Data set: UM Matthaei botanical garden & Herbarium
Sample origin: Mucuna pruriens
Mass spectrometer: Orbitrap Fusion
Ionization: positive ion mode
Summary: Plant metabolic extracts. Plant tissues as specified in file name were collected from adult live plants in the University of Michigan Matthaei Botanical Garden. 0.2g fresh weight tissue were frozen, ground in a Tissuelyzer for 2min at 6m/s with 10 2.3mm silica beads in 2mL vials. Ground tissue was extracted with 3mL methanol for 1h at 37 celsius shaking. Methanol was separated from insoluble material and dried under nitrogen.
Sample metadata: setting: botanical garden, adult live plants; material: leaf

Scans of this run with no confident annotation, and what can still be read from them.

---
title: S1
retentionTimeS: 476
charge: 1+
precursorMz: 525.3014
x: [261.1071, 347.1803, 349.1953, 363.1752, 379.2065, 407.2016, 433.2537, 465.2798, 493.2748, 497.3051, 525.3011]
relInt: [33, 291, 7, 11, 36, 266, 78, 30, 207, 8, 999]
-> Candidate ion formulas, none certain: C35H41O4+ (score 0.43, explains 93%). Mass differences fit CH4O to 493.2748, C2H4O2 to 465.2798.

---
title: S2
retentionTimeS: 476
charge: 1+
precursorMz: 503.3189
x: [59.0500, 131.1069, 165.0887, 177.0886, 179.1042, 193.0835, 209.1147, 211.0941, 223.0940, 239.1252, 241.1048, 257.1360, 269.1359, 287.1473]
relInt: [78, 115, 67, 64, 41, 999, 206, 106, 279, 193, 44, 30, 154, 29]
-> By mass alone: 131.1069 C7H15O2+.

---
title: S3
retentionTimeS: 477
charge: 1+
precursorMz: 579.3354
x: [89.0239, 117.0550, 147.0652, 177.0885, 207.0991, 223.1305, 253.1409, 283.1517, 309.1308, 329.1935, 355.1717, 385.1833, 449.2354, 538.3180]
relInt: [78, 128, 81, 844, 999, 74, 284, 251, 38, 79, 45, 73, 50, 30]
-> By mass alone: 117.0550 C5H9O3+, 89.0239 C3H5O3+.

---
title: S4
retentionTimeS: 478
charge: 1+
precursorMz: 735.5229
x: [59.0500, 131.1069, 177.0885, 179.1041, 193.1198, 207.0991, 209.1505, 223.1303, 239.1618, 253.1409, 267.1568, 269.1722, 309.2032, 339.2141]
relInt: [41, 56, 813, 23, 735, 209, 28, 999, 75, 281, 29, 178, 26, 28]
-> Ion formula probably C37H76NaO12+. This ion alone may not settle the call.

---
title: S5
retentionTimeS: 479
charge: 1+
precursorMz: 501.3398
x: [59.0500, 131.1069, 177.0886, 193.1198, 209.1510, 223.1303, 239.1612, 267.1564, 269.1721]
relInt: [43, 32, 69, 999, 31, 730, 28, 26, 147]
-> Candidate ion formulas, none certain: C25H50NaO8+ (score 0.37, explains 91%).

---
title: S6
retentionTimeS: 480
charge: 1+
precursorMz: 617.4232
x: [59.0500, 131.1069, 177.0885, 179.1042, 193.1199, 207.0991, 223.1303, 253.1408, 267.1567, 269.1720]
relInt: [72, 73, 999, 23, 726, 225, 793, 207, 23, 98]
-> By mass alone: 131.1069 C7H15O2+.

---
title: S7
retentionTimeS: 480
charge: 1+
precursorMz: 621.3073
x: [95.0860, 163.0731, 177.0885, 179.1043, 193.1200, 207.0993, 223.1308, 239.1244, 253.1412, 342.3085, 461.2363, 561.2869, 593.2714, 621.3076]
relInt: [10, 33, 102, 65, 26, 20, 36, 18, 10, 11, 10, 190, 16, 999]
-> Mass differences fit C2H4O2 to 561.2869. By mass alone: 95.0860 C7H11+.

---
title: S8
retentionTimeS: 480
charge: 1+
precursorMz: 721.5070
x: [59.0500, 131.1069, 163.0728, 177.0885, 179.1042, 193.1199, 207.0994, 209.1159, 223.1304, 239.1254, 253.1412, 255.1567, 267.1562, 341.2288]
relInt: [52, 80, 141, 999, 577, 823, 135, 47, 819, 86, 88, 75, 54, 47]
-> Ion formula probably C36H74NaO12+. This ion alone may not settle the call.

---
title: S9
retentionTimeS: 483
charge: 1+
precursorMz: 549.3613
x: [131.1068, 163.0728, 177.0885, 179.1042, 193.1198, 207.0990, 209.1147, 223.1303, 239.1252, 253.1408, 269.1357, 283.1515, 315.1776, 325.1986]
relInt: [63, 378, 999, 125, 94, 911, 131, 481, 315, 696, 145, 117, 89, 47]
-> Candidate ion formulas, none certain: C26H54NaO10+ (score 0.24, explains 91%). By mass alone: 131.1068 C7H15O2+.

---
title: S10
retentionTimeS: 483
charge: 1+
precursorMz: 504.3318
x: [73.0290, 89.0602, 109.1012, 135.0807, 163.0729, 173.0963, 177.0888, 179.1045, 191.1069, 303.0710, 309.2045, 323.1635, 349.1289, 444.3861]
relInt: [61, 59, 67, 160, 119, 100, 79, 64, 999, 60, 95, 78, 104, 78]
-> Ion formula probably C29H46NO6+. This scan alone may not settle the call.

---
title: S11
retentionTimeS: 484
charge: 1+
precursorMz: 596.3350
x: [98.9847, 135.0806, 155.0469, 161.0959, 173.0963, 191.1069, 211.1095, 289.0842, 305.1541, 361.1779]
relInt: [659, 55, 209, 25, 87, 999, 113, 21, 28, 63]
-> C31H51NO8P+; most likely C31H47O8P as [M+NH4]+. No structure assigned.

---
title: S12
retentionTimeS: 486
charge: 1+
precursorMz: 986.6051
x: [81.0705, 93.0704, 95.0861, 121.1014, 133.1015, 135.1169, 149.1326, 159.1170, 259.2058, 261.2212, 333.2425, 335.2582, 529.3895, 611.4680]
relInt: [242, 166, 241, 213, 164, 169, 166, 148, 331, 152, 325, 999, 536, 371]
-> By mass alone: 149.1326 C11H17+, 135.1169 C10H15+, 121.1014 C9H13+, 95.0861 C7H11+, 81.0705 C6H9+.

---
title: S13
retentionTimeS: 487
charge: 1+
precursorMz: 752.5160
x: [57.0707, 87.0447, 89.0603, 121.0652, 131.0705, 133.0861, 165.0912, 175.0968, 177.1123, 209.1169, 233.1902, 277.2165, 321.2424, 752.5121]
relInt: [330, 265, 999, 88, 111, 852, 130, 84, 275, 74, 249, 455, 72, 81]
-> Likely CC(C)(C)CC(C)(C)c1ccc(OCCOCCOCCOCCOCCOCCOCCOCCOCCOCCOCCOCCO)cc1 (C38H70O13, [M+NH4]+).
Chance of each structure for C38H70O13 [M+NH4]+: CC(C)(C)CC(C)(C)c1ccc(OCCOCCOCCOCCOCCOCCOCCOCCOCCOCCOCCOCCO)cc1 74%; CCCCCCCCc1ccc(OCCOCCOCCOCCOCCOCCOCCOCCOCCOCCOCCOCCO)cc1 4%; something else 22%

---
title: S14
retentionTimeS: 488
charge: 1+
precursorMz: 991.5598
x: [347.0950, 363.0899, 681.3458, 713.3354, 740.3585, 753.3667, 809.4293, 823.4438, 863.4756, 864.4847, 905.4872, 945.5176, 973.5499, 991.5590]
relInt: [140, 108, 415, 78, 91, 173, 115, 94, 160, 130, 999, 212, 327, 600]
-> Mass differences fit H2O to 973.5499, C2H6O to 945.5176.

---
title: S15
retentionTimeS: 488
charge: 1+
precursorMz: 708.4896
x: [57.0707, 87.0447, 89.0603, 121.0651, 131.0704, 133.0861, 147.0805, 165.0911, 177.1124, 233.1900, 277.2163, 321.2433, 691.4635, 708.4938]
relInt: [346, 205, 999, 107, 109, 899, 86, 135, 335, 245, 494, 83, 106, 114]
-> Tentatively Octoxynol-11, CC(C)(C)CC(C)(C)c1ccc(OCCOCCOCCOCCOCCOCCOCCOCCOCCOCCOCCO)cc1 (C36H66O12, [M+NH4]+).
Chance of each structure for C36H66O12 [M+NH4]+: Octoxynol-11, CC(C)(C)CC(C)(C)c1ccc(OCCOCCOCCOCCOCCOCCOCCOCCOCCOCCOCCO)cc1 57%; CCCCCCCCc1ccc(OCCOCCOCCOCCOCCOCCOCCOCCOCCOCCOCCO)cc1 8%; something else 35%

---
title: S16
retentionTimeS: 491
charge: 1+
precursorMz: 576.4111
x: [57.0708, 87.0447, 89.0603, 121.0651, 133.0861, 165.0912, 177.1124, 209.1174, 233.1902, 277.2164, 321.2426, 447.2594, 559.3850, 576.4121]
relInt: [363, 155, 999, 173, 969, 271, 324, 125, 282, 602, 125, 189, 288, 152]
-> Tentatively Anapoe-X-114, CC(C)(C)CC(C)(C)c1ccc(OCCOCCOCCOCCOCCOCCOCCOCCO)cc1 (C30H54O9, [M+NH4]+).
Chance of each structure for C30H54O9 [M+NH4]+: Anapoe-X-114, CC(C)(C)CC(C)(C)c1ccc(OCCOCCOCCOCCOCCOCCOCCOCCO)cc1 54%; CCCCCCCCc1ccc(OCCOCCOCCOCCOCCOCCOCCOCCO)cc1 11%; something else 35%

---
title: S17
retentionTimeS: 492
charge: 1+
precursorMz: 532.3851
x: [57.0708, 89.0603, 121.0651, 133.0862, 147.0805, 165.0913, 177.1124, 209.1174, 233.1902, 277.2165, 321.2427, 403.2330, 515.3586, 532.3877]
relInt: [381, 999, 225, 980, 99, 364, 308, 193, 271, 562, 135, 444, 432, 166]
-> Likely CC(C)(C)CC(C)(C)c1ccc(OCCOCCOCCOCCOCCOCCOCCO)cc1 (C28H50O8, [M+NH4]+).
Chance of each structure for C28H50O8 [M+NH4]+: CC(C)(C)CC(C)(C)c1ccc(OCCOCCOCCOCCOCCOCCOCCO)cc1 79%; something else 21%

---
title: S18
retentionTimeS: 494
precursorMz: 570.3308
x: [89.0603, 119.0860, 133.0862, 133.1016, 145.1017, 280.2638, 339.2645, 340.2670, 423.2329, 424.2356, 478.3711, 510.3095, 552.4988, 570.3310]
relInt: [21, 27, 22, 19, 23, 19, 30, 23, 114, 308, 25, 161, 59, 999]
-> Mass differences fit C2H4O2 to 510.3095. By mass alone: 145.1017 C11H13+, 133.1016 C10H13+, 133.0862 C6H13O3+, 119.0860 C9H11+, 89.0603 C4H9O2+.

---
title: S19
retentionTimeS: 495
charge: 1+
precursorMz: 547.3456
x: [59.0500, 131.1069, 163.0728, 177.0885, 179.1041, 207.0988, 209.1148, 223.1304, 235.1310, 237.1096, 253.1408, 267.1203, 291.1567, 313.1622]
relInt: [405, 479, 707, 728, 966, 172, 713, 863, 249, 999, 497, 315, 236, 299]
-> By mass alone: 131.1069 C7H15O2+.

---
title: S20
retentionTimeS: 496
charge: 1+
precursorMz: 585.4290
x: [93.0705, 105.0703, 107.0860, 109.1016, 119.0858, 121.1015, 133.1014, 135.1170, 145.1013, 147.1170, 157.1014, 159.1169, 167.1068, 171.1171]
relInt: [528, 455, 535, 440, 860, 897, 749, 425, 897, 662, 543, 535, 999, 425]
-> Tentatively Antheraxanthin, CC(C=CC=C(C)C=CC1=C(C)CC(O)CC1(C)C)=CC=CC=C(C)C=CC=C(C)C=CC12OC1(C)CC(O)CC2(C)C (C40H56O3, [M+H]+). Likely class: Prenol lipids.
Chance of each structure for C40H56O3 [M+H]+: Antheraxanthin, CC(C=CC=C(C)C=CC1=C(C)CC(O)CC1(C)C)=CC=CC=C(C)C=CC=C(C)C=CC12OC1(C)CC(O)CC2(C)C 52%; Flavoxanthin, CC(C=CC=C(C)C=CC1C(C)=CC(O)CC1(C)C)=CC=CC=C(C)C=CC=C(C)C1C=C2C(C)(C)CC(O)CC2(C)O1 14%; CC(C=CC=C(C)C=CC1C(C)=CC(O)CC1(C)C)=CC=CC=C(C)C=CC=C(C)C=CC1(O)C(C)=CC(O)CC1(C)C 7%; something else 27%

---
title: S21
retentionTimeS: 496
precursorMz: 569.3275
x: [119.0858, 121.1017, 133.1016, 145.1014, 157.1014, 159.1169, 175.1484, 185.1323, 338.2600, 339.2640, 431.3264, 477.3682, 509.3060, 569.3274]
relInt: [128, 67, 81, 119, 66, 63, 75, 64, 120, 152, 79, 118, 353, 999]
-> Candidate ion formulas, none certain: C25H49N2O12+ (score 0.09, explains 94%). Mass differences fit C2H4O2 to 509.3060. By mass alone: 157.1014 C12H13+, 145.1014 C11H13+, 133.1016 C10H13+, 121.1017 C9H13+, 119.0858 C9H11+.

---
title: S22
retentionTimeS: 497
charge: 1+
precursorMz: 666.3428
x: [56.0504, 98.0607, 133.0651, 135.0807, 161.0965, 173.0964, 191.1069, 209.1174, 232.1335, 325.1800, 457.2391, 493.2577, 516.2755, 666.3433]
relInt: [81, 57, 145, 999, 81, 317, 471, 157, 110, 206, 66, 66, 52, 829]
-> Ion formula probably C41H48NO7+.

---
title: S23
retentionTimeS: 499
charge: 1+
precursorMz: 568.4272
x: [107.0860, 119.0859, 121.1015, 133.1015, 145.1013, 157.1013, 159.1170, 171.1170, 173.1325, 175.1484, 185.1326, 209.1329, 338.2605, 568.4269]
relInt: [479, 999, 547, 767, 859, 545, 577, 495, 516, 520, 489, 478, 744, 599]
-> Candidate ion formulas, none certain: C38H54N3O+ (score 0.23, explains 100%). By mass alone: 159.1170 C12H15+, 145.1013 C11H13+, 133.1015 C10H13+, 121.1015 C9H13+, 119.0859 C9H11+.

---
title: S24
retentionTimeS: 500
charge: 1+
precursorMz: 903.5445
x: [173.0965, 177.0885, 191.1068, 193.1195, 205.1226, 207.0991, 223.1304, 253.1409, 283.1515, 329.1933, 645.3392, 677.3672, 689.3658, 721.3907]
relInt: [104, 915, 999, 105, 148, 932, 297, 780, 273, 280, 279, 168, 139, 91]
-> Unassigned.

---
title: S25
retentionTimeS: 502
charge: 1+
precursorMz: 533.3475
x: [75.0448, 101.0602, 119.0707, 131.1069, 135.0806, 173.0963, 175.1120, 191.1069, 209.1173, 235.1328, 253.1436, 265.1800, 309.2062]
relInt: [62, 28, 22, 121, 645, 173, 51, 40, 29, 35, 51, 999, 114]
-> Likely CCCCOCCOCC(O)COc1ccc(C(C)(C)c2ccc(OCC(O)COCCCC)cc2)cc1 (C31H48O7, [M+H]+). Likely class: Benzene and substituted derivatives.
Chance of each structure for C31H48O7 [M+H]+: CCCCOCCOCC(O)COc1ccc(C(C)(C)c2ccc(OCC(O)COCCCC)cc2)cc1 74%; something else 26%

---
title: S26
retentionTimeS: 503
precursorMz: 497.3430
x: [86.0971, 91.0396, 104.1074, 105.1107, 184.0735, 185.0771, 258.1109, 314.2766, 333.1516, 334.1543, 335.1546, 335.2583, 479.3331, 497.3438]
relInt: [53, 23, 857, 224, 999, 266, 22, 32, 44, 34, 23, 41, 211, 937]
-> The ion is C24H51NO7P+. The selected precursor is its M+1 isotope peak.

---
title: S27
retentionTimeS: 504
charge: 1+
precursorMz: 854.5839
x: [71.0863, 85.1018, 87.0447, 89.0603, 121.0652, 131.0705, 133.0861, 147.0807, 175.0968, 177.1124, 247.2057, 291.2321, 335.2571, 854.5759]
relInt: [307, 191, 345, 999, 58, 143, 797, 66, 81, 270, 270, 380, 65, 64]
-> Tentatively CCCCCCCCCc1ccc(OCCOCCOCCOCCOCCOCCOCCOCCOCCOCCOCCOCCOCCOCCO)cc1 or a related isomer (C43H80O15, [M+NH4]+). Likely class: Phenol ethers.
Chance of each structure for C43H80O15 [M+NH4]+: CCCCCCCCCc1ccc(OCCOCCOCCOCCOCCOCCOCCOCCOCCOCCOCCOCCOCCOCCO)cc1 33%; CCC(C)CCC(CC)c1ccc(OCCOCCOCCOCCOCCOCCOCCOCCOCCOCCOCCOCCOCCOCCO)cc1 6%; CCCCCCC(C)(C)c1ccc(OCCOCCOCCOCCOCCOCCOCCOCCOCCOCCOCCOCCOCCOCCO)cc1 4%; something else 57%

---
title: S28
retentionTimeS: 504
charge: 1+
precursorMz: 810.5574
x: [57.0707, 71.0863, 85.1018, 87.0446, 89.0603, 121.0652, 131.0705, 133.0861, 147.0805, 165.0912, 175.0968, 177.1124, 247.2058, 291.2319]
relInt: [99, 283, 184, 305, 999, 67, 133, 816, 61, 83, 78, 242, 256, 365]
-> Tentatively CCCCCCCCCc1ccc(OCCOCCOCCOCCOCCOCCOCCOCCOCCOCCOCCOCCOCCO)cc1 or a related isomer (C41H76O14, [M+NH4]+).
Chance of each structure for C41H76O14 [M+NH4]+: CCCCCCCCCc1ccc(OCCOCCOCCOCCOCCOCCOCCOCCOCCOCCOCCOCCOCCO)cc1 23%; CCCCCCC(C)(C)c1ccc(OCCOCCOCCOCCOCCOCCOCCOCCOCCOCCOCCOCCOCCO)cc1 5%; CCC(C)CCC(CC)c1ccc(OCCOCCOCCOCCOCCOCCOCCOCCOCCOCCOCCOCCOCCO)cc1 5%; CCCCCC(C)(CC)c1ccc(OCCOCCOCCOCCOCCOCCOCCOCCOCCOCCOCCOCCOCCO)cc1 3%; something else 64%

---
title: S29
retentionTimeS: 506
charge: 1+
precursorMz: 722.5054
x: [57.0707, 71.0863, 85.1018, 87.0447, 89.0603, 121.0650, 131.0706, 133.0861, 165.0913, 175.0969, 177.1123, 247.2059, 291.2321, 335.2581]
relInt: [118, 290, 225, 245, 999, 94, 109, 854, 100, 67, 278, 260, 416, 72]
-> Tentatively CCCCCCCCCc1ccc(OCCOCCOCCOCCOCCOCCOCCOCCOCCOCCOCCO)cc1 or a related isomer (C37H68O12, [M+NH4]+).
Chance of each structure for C37H68O12 [M+NH4]+: CCCCCCCCCc1ccc(OCCOCCOCCOCCOCCOCCOCCOCCOCCOCCOCCO)cc1 37%; CCCCCCC(C)(C)c1ccc(OCCOCCOCCOCCOCCOCCOCCOCCOCCOCCOCCO)cc1 11%; CCC(C)CCC(CC)c1ccc(OCCOCCOCCOCCOCCOCCOCCOCCOCCOCCOCCO)cc1 6%; something else 46%
